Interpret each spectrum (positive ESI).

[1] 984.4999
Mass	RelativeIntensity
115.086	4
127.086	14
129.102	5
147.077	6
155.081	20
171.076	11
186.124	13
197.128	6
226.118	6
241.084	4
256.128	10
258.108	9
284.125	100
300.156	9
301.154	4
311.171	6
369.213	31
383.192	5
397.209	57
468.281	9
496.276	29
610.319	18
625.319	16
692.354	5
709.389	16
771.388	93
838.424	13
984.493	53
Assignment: By mass alone: 171.076 C7H11N2O3+, 147.077 C5H11N2O3+. Retention 3.4 min.

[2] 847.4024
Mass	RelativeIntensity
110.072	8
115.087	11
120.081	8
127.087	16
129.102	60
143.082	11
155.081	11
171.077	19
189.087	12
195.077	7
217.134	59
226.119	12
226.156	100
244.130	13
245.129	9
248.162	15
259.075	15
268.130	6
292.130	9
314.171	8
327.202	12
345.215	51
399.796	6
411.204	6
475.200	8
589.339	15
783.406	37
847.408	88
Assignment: By mass alone: 171.077 C7H11N2O3+, 155.081 C7H11N2O2+, 143.082 C6H11N2O2+, 129.102 C6H13N2O+, 127.087 C6H11N2O+, 120.081 C8H10N+, 115.087 C5H11N2O+, 110.072 C5H8N3+. Retention 3.4 min.

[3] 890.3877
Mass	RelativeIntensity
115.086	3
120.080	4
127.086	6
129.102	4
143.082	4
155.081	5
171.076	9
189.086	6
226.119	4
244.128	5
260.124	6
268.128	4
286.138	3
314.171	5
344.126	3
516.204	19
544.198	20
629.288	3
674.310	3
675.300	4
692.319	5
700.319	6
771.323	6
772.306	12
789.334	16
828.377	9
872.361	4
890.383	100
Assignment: C37H57N9NaO15+; most likely C37H57N9O15 as [M+Na]+. No structure assigned. Another ion of the same compound would help confirm this. Retention 3.5 min.
Assigned peaks: 115.086 = C5H11N2O+; 120.080 = C8H10N+; 127.086 = C6H11N2O+; 129.102 = C6H13N2O+; 143.082 = C6H11N2O2+; 171.076 = C7H11N2O3+; 226.119 = C10H16N3O3+; 771.323 = C36H47N6O13+; 789.334 = C36H49N6O14+; 890.383 = precursor

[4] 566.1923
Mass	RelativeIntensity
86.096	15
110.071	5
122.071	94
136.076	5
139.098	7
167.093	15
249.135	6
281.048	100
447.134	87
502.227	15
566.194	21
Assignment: By mass alone: 167.093 C7H11N4O+, 139.098 C6H11N4+, 122.071 C6H8N3+, 86.096 C5H12N+. Formula candidates: C24H32N5O9S+ (94% of fragment height). Retention 3.5 min.

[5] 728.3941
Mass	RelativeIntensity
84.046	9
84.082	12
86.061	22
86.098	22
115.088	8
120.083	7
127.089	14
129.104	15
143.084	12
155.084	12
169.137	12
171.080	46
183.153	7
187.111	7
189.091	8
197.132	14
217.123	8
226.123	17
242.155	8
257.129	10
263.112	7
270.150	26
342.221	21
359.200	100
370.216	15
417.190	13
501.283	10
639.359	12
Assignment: C31H54N9O11+; most likely C31H53N9O11 as [M+H]+. No structure assigned. Retention 3.5 min.
Assigned peaks: 187.111 = C13H15O+; 189.091 = C12H13O2+; 197.132 = C15H17+; 217.123 = C14H17O2+; 226.123 = C15H16NO+; 242.155 = C16H20NO+; 257.129 = C15H17N2O2+; 263.112 = C11H19O7+; 270.150 = C17H20NO2+; 639.359 = C29H49N7O9+•

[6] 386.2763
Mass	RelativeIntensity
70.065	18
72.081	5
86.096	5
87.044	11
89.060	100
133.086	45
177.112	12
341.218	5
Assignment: Tentative composition C17H40NO8+. Retention 3.5 min.
Assigned peaks: 87.044 = C4H7O2+; 89.060 = C4H9O2+; 177.112 = C8H17O4+; 341.218 = C15H33O8+
Candidates for C17H36O8 [M+NH4]+, with the chance of each: 0.34 CC(C)OCCOCCOCCOCCOCCOCCOCCO; 0.66 none of these

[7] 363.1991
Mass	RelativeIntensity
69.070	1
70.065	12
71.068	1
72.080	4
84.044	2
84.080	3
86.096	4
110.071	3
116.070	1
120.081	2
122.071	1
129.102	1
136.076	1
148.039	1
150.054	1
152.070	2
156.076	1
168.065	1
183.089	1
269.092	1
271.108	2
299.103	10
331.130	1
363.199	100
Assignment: By mass alone: 122.071 C6H8N3+, 120.081 C8H10N+, 116.070 C5H10NO2+, 110.071 C5H8N3+, 86.096 C5H12N+, 84.080 C5H10N+, 84.044 C4H6NO+, 72.080 C4H10N+, 70.065 C4H8N+. Retention 3.5 min.

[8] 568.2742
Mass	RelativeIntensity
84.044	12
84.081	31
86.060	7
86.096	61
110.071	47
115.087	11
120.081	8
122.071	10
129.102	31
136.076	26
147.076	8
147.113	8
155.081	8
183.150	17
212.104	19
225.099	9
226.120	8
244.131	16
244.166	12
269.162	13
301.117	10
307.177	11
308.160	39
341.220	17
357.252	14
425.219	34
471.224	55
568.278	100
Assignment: Neutral losses: C12H20O10 to 244.166. By mass alone: 147.113 C6H15N2O2+, 147.076 C5H11N2O3+, 136.076 C8H10NO+, 129.102 C6H13N2O+, 122.071 C6H8N3+, 120.081 C8H10N+, 115.087 C5H11N2O+, 110.071 C5H8N3+, 86.096 C5H12N+, 86.060 C4H8NO+, 84.081 C5H10N+, 84.044 C4H6NO+. Retention 3.5 min.

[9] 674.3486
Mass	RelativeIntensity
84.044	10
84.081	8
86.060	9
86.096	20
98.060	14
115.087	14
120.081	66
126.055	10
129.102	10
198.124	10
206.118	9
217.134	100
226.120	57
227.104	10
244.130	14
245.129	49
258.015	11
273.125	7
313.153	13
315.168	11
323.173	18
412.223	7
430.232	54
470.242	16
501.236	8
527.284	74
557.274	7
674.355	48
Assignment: Likely CC(C)C(NC(=O)C(CO)NC(=O)C(CCC(N)=O)NC(=O)C1CCCN1C(=O)C1CCCN1C(=O)C(N)Cc1ccccc1)C(=O)O or a close isomer (C32H47N7O9, [M+H]+). Retention 3.5 min.
Assigned peaks: 84.044 = C4H6NO+; 84.081 = C5H10N+; 86.060 = C4H8NO+; 86.096 = C5H12N+; 98.060 = C5H8NO+; 115.087 = C5H11N2O+; 120.081 = C8H10N+; 126.055 = C6H8NO2+; 129.102 = C6H13N2O+; 198.124 = C9H16N3O2+; 206.118 = C12H16NO2+; 217.134 = C13H17N2O+; 226.120 = C10H16N3O3+; 245.129 = C14H17N2O2+; 412.223 = C23H30N3O4+; 674.355 = precursor
Candidates for C32H47N7O9 [M+H]+, with the chance of each: 0.73 CC(C)C(NC(=O)C(CO)NC(=O)C(CCC(N)=O)NC(=O)C1CCCN1C(=O)C1CCCN1C(=O)C(N)Cc1ccccc1)C(=O)O; 0.27 none of these

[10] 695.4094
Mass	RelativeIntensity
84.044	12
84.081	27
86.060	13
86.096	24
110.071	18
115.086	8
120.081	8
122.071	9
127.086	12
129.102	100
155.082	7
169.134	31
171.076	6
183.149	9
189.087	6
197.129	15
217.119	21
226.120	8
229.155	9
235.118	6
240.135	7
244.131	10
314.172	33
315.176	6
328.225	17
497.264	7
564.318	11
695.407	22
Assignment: C32H55N8O9+; most likely C32H54N8O9 as [M+H]+. No structure assigned. A better scan would help confirm this. Retention 3.6 min.
Assigned peaks: 84.044 = C4H6NO+; 84.081 = C5H10N+; 86.060 = C4H8NO+; 86.096 = C5H12N+; 110.071 = C5H8N3+; 115.086 = C5H11N2O+; 120.081 = C8H10N+; 122.071 = C6H8N3+; 127.086 = C6H11N2O+; 129.102 = C6H13N2O+; 155.082 = C7H11N2O2+; 169.134 = C9H17N2O+; 171.076 = C7H11N2O3+; 183.149 = C10H19N2O+; 189.087 = C7H13N2O4+; 197.129 = C10H17N2O2+; 229.155 = C11H21N2O3+; 240.135 = C11H18N3O3+; 244.131 = C11H14N7+; 695.407 = precursor

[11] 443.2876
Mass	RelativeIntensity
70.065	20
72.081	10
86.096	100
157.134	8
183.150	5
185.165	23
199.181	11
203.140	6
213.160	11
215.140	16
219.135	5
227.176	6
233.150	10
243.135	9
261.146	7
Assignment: C21H39N4O6+; most likely C21H38N4O6 as [M+H]+. No structure assigned. A better scan would help confirm this. Retention 3.6 min.
Assigned peaks: 70.065 = C4H8N+; 72.081 = C4H10N+; 86.096 = C5H12N+; 157.134 = C8H17N2O+; 183.150 = C10H19N2O+; 185.165 = C10H21N2O+; 199.181 = C11H23N2O+; 203.140 = C9H19N2O3+; 213.160 = C11H21N2O2+; 215.140 = C10H19N2O3+; 219.135 = C9H19N2O4+; 227.176 = C12H23N2O2+; 233.150 = C10H21N2O4+; 243.135 = C11H19N2O4+; 261.146 = C11H21N2O5+

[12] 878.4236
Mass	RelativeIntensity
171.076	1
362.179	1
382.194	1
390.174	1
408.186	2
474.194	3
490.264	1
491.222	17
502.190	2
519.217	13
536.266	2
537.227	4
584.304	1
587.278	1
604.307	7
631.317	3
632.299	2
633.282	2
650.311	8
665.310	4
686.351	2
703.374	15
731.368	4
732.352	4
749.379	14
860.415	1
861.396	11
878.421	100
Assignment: C37H61N9NaO14+; most likely C37H61N9O14 as [M+Na]+. No structure assigned. Another ion of the same compound would help confirm this. Retention 3.6 min.
Assigned peaks: 171.076 = C7H11N2O3+; 749.379 = C32H54N8NaO11+; 860.415 = C37H59N9NaO13+; 861.396 = C37H58N8NaO14+; 878.421 = precursor

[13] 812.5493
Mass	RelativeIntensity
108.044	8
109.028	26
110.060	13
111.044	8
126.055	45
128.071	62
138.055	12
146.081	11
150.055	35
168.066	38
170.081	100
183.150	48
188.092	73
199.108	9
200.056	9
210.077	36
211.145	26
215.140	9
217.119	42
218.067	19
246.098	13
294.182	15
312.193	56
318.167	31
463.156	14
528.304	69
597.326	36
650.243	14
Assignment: By mass alone: 170.081 C8H12NO3+, 168.066 C8H10NO3+, 146.081 C6H12NO3+, 138.055 C7H8NO2+, 128.071 C6H10NO2+, 126.055 C6H8NO2+, 111.044 C6H7O2+, 110.060 C6H8NO+, 109.028 C6H5O2+, 108.044 C6H6NO+. Retention 3.6 min.

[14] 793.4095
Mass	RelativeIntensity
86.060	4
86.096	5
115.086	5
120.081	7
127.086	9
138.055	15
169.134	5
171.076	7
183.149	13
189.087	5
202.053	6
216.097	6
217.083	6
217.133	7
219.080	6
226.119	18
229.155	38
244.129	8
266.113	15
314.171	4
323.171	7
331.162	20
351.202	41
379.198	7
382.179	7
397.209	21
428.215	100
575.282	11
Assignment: Tentative composition C36H57N8O12+. A better scan would help confirm this. Retention 3.6 min.
Assigned peaks: 86.060 = C4H8NO+; 86.096 = C5H12N+; 115.086 = C5H11N2O+; 120.081 = C8H10N+; 127.086 = C6H11N2O+; 138.055 = C7H8NO2+; 169.134 = C9H17N2O+; 171.076 = C7H11N2O3+; 183.149 = C10H19N2O+; 189.087 = C7H13N2O4+; 216.097 = C8H14N3O4+; 217.133 = C13H17N2O+; 219.080 = C16H11O+; 226.119 = C10H16N3O3+; 229.155 = C11H21N2O3+; 244.129 = C10H18N3O4+; 266.113 = C12H16N3O4+; 314.171 = C14H24N3O5+
Candidates for C18H28N4O6 [2M+H]+, with the chance of each: 0.16 CCC(C)C(NC(=O)C1CCCN1C(=O)CNC(=O)C1CCC(=O)N1)C(=O)O (in silico); 0.03 CC(C)CC(NC(=O)C1CCCN1C(=O)CNC(=O)C1CCC(=O)N1)C(=O)O (in silico); 0.81 none of these

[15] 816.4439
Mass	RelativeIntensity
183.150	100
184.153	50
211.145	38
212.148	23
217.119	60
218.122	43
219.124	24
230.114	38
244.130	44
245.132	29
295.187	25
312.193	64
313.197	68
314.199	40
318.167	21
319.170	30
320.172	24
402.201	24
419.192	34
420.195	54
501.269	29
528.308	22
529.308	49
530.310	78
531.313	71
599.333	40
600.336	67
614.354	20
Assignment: No annotation. Retention 3.6 min.

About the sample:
Sample origin: Escherichia coli
Instrument: Orbitrap ID-X
Preparation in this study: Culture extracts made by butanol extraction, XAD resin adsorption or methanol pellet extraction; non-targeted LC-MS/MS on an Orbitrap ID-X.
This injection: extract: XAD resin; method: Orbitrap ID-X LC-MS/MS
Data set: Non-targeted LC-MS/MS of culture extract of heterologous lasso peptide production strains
